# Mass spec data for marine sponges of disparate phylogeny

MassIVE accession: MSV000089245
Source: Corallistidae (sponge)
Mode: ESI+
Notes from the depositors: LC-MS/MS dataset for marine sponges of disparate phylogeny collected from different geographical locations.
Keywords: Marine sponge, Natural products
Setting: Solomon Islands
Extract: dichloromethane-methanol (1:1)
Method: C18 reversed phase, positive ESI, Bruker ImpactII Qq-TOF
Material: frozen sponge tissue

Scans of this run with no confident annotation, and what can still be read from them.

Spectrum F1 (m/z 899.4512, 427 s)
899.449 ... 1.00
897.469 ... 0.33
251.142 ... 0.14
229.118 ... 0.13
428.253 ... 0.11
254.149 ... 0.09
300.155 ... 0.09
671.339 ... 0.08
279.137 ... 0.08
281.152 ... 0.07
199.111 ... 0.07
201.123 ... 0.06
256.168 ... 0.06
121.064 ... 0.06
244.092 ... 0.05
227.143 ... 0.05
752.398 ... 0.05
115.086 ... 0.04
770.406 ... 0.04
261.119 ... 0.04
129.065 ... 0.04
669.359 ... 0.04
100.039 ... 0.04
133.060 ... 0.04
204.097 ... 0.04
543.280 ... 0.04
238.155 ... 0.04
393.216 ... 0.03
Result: Precursor loses C5H7NO3 to 770.406. By mass alone: 115.086 C5H11N2O+, 100.039 C4H6NO2+.

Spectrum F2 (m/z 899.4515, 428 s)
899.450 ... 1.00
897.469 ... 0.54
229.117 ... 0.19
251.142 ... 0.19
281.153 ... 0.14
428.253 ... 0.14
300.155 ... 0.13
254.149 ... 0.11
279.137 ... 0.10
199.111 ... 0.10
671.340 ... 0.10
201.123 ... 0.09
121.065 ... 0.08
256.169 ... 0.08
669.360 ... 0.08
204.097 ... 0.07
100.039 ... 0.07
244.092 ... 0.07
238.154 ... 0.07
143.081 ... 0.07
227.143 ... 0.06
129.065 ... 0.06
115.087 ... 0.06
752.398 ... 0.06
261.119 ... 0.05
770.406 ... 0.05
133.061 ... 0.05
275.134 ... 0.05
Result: By mass alone: 115.087 C5H11N2O+, 100.039 C4H6NO2+.

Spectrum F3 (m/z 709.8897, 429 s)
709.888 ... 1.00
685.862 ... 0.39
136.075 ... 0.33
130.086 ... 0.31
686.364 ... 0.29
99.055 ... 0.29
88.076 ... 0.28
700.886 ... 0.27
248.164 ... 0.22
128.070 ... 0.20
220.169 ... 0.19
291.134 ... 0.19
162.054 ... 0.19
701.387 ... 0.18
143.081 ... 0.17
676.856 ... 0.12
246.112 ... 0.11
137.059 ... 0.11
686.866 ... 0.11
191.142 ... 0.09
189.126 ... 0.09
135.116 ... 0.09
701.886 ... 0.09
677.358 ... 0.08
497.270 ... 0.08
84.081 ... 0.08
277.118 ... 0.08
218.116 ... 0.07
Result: By mass alone: 135.116 C10H15+, 99.055 C4H7N2O+, 88.076 C4H10NO+, 84.081 C5H10N+.

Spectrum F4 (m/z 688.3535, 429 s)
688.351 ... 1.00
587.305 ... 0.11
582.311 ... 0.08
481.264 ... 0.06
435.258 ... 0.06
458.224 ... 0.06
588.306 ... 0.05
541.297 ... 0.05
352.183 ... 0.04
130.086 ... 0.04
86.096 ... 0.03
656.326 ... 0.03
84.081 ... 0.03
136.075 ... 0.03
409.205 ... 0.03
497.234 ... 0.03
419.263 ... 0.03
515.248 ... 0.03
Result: Candidate ion formulas, none certain: C33H54NO14+, score 0.20. Precursor loses CH4O to 656.326. By mass alone: 86.096 C5H12N+, 84.081 C5H10N+.

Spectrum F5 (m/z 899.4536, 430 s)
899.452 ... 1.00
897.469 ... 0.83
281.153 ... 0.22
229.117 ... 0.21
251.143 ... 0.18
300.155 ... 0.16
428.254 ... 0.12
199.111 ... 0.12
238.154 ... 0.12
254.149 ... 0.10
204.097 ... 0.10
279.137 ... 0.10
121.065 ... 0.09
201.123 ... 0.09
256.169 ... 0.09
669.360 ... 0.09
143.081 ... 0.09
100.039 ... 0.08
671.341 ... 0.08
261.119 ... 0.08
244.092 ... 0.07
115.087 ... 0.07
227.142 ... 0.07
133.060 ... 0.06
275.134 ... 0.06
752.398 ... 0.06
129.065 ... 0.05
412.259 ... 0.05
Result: By mass alone: 115.087 C5H11N2O+, 100.039 C4H6NO2+.

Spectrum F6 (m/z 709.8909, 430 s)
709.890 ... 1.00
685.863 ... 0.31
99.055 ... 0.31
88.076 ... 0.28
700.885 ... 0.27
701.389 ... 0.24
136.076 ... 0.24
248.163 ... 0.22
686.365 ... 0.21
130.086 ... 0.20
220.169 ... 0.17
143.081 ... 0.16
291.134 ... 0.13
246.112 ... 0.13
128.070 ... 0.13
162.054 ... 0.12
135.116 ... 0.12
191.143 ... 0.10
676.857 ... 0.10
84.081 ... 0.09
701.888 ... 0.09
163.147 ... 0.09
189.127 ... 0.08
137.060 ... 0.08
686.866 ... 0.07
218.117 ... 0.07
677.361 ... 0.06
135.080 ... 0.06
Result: By mass alone: 135.116 C10H15+, 99.055 C4H7N2O+, 88.076 C4H10NO+, 84.081 C5H10N+.

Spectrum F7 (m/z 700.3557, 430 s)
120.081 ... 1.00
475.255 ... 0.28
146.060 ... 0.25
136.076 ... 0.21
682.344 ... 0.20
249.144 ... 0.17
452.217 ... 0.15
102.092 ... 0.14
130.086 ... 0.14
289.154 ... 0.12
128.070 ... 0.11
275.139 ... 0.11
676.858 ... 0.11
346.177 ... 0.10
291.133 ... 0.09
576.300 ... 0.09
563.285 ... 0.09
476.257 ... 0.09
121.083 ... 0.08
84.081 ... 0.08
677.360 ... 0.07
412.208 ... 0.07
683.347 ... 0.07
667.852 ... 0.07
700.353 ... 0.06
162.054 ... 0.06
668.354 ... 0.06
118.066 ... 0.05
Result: Candidate ion formulas, none certain: C40H50N3O8+, score 0.09. Precursor loses H2O to 682.344. By mass alone: 120.081 C8H10N+, 84.081 C5H10N+.

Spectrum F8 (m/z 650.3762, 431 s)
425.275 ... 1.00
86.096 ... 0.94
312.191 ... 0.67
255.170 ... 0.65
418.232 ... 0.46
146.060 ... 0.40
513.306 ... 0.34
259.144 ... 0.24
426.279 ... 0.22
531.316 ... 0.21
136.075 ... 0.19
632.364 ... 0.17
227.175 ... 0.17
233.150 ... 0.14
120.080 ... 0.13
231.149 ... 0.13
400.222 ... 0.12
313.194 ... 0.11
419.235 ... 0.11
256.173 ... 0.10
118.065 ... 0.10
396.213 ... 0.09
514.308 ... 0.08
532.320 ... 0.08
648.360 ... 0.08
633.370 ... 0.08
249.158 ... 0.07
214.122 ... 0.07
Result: Precursor loses H2O to 632.364. By mass alone: 120.080 C8H10N+, 118.065 C8H8N+, 86.096 C5H12N+.

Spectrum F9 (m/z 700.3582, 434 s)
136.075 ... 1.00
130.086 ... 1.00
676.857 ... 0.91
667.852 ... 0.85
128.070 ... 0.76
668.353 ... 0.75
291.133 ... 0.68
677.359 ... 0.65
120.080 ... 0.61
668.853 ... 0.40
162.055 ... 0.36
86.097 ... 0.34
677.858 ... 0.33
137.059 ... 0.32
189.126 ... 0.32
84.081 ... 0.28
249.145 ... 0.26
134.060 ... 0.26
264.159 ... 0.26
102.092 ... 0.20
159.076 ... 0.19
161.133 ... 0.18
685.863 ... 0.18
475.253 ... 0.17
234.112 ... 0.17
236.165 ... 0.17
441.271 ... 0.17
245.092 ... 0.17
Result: By mass alone: 120.080 C8H10N+, 86.097 C5H12N+, 84.081 C5H10N+.

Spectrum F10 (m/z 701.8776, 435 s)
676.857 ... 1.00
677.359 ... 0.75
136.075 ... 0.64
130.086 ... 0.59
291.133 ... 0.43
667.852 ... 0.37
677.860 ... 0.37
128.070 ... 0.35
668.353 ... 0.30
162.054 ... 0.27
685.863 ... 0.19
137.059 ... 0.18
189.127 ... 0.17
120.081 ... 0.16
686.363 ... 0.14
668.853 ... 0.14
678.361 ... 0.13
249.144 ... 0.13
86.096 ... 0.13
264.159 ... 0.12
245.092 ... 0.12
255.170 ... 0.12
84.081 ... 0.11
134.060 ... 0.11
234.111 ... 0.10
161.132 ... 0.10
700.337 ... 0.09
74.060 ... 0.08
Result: By mass alone: 161.132 C12H17+, 120.081 C8H10N+, 86.096 C5H12N+, 84.081 C5H10N+, 74.060 C3H8NO+.

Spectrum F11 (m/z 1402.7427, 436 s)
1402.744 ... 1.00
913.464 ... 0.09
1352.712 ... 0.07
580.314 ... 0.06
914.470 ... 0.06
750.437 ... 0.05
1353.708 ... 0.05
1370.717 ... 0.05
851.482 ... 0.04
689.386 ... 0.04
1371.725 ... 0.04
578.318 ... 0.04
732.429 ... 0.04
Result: Likely formula C65H103N13O21 ([M+H]+, ion C65H104N13O21+).
Structure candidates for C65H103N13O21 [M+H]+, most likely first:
papuamide B, CCC(C)C=C(C)C=CC(O)C(C)(O)C(=O)NCC(=O)NC(C(=O)NC(C(=O)NC(C(=O)NC1C(=O)NC(COC)C(=O)NCC(=O)NC(C)C(=O)NC(C(C)O)C(=O)NC(C(OC)c2ccc(O)cc2)C(=O)N2CCCCC2C(=O)OC1C(C)C)C(C)C(C)C(N)=O)C(C)N)C(C)O: 46%
CCC(C)C=C(C)C=CC(O)C(C)(O)C(=O)NCC(=O)NC(C(=O)NC(C(=O)NC(C(=O)NC1C(=O)NC(COC)C(=O)NCC(=O)NC(C)C(=O)NC(C(C)O)C(=O)NC(Cc2ccc(O)c(OC)c2)C(=O)N2CCCCC2C(=O)OC1C(C)C)C(C)C(C)C(N)=O)C(C)N)C(C)O: 11%
other: 43%
Assigned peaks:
m/z 1402.744 precursor
m/z 1370.717 C64H100N13O20+

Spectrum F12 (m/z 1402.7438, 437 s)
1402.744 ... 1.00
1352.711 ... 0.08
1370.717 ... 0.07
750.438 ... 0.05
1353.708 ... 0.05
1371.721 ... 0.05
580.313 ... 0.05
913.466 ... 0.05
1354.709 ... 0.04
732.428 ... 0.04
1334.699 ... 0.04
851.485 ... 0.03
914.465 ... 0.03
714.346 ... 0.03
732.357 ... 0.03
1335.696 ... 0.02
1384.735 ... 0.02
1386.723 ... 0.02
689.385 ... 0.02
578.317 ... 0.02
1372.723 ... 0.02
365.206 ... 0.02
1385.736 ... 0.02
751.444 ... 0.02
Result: [M+H]+ of C65H103N13O21; a weak lead is papuamide B, CCC(C)C=C(C)C=CC(O)C(C)(O)C(=O)NCC(=O)NC(C(=O)NC(C(=O)NC(C(=O)NC1C(=O)NC(COC)C(=O)NCC(=O)NC(C)C(=O)NC(C(C)O)C(=O)NC(C(OC)c2ccc(O)cc2)C(=O)N2CCCCC2C(=O)OC1C(C)C)C(C)C(C)C(N)=O)C(C)N)C(C)O or something close to it. Likely class: Peptidomimetics.
Structure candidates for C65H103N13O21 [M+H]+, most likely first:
papuamide B, CCC(C)C=C(C)C=CC(O)C(C)(O)C(=O)NCC(=O)NC(C(=O)NC(C(=O)NC(C(=O)NC1C(=O)NC(COC)C(=O)NCC(=O)NC(C)C(=O)NC(C(C)O)C(=O)NC(C(OC)c2ccc(O)cc2)C(=O)N2CCCCC2C(=O)OC1C(C)C)C(C)C(C)C(N)=O)C(C)N)C(C)O: 43%
other: 57%
Assigned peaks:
m/z 1402.744 precursor
m/z 1384.735 C65H102N13O20+
m/z 1370.717 C64H100N13O20+
m/z 1335.696 C61H99N12O21+

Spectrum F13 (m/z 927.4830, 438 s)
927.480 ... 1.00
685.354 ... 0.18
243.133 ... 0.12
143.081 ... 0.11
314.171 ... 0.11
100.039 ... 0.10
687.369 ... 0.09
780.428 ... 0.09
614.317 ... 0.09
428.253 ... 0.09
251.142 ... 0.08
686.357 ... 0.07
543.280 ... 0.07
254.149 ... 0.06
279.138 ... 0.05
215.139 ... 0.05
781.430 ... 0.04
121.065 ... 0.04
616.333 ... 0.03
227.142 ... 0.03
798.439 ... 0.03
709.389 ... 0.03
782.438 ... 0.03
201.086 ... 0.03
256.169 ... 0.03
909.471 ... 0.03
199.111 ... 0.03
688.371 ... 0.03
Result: Precursor loses H2O to 909.471, C5H7NO3 to 798.439. By mass alone: 100.039 C4H6NO2+.

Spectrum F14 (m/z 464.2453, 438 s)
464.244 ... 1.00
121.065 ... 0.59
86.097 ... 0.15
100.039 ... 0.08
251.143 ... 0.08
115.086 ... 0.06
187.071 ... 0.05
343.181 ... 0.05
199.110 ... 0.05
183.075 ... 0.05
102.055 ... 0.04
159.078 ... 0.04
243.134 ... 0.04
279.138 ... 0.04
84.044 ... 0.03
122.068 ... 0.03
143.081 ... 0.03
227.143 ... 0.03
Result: By mass alone: 115.086 C5H11N2O+, 102.055 C4H8NO2+, 100.039 C4H6NO2+, 86.097 C5H12N+, 84.044 C4H6NO+.

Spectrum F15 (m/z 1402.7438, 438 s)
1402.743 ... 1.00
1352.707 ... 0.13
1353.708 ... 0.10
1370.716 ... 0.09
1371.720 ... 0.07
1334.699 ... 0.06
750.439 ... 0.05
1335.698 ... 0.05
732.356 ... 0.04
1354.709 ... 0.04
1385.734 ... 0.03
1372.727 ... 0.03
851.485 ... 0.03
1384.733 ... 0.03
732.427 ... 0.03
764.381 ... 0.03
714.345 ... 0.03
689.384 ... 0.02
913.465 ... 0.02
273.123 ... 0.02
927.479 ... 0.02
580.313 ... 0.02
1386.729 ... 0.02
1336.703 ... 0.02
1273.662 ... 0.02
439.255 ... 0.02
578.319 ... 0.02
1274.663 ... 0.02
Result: [M+H]+ of C65H103N13O21; a weak lead is papuamide B, CCC(C)C=C(C)C=CC(O)C(C)(O)C(=O)NCC(=O)NC(C(=O)NC(C(=O)NC(C(=O)NC1C(=O)NC(COC)C(=O)NCC(=O)NC(C)C(=O)NC(C(C)O)C(=O)NC(C(OC)c2ccc(O)cc2)C(=O)N2CCCCC2C(=O)OC1C(C)C)C(C)C(C)C(N)=O)C(C)N)C(C)O or something close to it. Likely class: Peptidomimetics.
Structure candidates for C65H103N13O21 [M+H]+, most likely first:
papuamide B, CCC(C)C=C(C)C=CC(O)C(C)(O)C(=O)NCC(=O)NC(C(=O)NC(C(=O)NC(C(=O)NC1C(=O)NC(COC)C(=O)NCC(=O)NC(C)C(=O)NC(C(C)O)C(=O)NC(C(OC)c2ccc(O)cc2)C(=O)N2CCCCC2C(=O)OC1C(C)C)C(C)C(C)C(N)=O)C(C)N)C(C)O: 43%
other: 57%
Assigned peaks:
m/z 1402.743 precursor
m/z 1384.733 C65H102N13O20+
m/z 1372.727 C64H102N13O20+
m/z 1370.716 C64H100N13O20+
m/z 1352.707 C64H98N13O19+

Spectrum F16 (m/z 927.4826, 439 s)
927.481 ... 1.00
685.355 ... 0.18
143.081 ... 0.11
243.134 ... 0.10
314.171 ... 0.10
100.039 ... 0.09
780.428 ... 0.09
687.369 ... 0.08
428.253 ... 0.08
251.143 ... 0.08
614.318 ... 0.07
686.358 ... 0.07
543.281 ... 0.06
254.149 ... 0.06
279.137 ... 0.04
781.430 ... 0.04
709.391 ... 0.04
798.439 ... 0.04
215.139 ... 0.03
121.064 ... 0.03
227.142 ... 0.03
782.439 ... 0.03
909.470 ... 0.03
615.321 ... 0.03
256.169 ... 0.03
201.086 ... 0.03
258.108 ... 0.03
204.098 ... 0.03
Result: Precursor loses H2O to 909.470, C5H7NO3 to 798.439. By mass alone: 100.039 C4H6NO2+.

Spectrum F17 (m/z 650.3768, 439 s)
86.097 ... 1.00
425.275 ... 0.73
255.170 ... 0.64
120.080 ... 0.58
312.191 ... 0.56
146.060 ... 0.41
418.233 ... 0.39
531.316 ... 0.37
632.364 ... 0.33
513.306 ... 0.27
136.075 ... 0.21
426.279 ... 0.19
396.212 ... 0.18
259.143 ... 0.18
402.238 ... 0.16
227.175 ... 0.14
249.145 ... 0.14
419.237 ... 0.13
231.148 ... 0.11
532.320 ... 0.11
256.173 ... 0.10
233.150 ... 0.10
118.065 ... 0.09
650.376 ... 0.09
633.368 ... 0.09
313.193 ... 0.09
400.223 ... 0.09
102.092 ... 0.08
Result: Precursor loses H2O to 632.364. By mass alone: 120.080 C8H10N+, 86.097 C5H12N+.

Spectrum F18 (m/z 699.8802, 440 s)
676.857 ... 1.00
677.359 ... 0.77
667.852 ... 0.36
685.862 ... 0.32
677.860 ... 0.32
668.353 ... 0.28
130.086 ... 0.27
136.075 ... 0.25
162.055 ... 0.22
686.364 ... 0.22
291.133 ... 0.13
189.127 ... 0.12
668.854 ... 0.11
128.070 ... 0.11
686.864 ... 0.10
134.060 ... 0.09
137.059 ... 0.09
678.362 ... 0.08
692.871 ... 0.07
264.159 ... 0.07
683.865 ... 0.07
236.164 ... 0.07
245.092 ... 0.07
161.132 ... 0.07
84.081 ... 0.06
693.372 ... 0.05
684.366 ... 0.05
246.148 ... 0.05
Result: Precursor loses CH4O to 667.852. By mass alone: 161.132 C12H17+, 84.081 C5H10N+.

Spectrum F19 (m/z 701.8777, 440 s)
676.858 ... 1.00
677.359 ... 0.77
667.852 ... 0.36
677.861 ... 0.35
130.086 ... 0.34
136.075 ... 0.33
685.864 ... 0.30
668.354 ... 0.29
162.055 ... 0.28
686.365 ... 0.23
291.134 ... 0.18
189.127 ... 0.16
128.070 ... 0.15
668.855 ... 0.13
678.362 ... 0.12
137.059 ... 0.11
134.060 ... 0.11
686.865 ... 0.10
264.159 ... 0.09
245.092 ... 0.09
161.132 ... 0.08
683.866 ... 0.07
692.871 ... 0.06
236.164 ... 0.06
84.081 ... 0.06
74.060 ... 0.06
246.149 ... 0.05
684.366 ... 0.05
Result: By mass alone: 161.132 C12H17+, 84.081 C5H10N+, 74.060 C3H8NO+.
